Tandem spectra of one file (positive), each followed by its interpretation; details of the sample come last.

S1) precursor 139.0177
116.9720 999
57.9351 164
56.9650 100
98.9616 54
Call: Likely inorganic or metal-containing ion. Confidence 0.80. Retention 11.7 min.

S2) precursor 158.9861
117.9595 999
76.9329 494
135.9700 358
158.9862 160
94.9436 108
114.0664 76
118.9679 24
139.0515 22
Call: Likely inorganic or metal-containing ion. Confidence 0.80. Retention 11.7 min.

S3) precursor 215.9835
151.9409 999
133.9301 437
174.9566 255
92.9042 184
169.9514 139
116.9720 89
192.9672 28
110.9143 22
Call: Likely inorganic or metal-containing ion. Confidence 0.80. Retention 11.7 min.

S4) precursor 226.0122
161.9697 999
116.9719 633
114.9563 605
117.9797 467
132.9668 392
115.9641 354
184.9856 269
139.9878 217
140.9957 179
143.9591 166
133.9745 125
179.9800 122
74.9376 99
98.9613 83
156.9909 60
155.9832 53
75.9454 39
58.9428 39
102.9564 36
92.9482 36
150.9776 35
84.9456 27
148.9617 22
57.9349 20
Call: Likely inorganic or metal-containing ion. Confidence 0.80. Retention 11.7 min.

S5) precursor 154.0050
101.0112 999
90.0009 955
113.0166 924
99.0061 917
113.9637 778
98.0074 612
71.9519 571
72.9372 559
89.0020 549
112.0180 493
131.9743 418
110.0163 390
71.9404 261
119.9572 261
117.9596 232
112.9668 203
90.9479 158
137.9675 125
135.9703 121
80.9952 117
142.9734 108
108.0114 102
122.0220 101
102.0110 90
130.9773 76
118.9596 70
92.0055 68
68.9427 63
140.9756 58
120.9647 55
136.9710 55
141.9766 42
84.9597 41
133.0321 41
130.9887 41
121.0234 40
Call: Probably not a sample metabolite as such: iron adduct ion, FeC4H11ONa+. This scan alone may not settle the call. Confidence 0.88. Retention 11.7 min.

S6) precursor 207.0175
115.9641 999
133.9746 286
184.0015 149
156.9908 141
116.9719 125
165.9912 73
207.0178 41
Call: Likely inorganic or metal-containing ion. Confidence 0.80. Retention 11.7 min.

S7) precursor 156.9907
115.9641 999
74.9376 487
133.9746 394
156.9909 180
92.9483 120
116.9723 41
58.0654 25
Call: Likely inorganic or metal-containing ion. Confidence 0.80. Retention 11.7 min.

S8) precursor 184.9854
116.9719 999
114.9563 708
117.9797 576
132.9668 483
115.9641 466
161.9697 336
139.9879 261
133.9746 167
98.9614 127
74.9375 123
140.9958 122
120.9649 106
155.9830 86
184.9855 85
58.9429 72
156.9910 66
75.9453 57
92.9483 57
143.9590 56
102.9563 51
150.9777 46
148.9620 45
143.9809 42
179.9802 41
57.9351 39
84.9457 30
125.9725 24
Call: Likely inorganic or metal-containing ion. Confidence 0.80. Retention 11.7 min.

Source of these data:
Source given for the study: community of organisms
Instrument: Q Exactive Plus
Preparation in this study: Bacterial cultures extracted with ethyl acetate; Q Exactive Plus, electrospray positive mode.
Extract: ethyl acetate
Method: Q Exactive Plus, positive ESI
Material: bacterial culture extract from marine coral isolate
Data set: 18 Bacterial Strains 03092020
MassIVE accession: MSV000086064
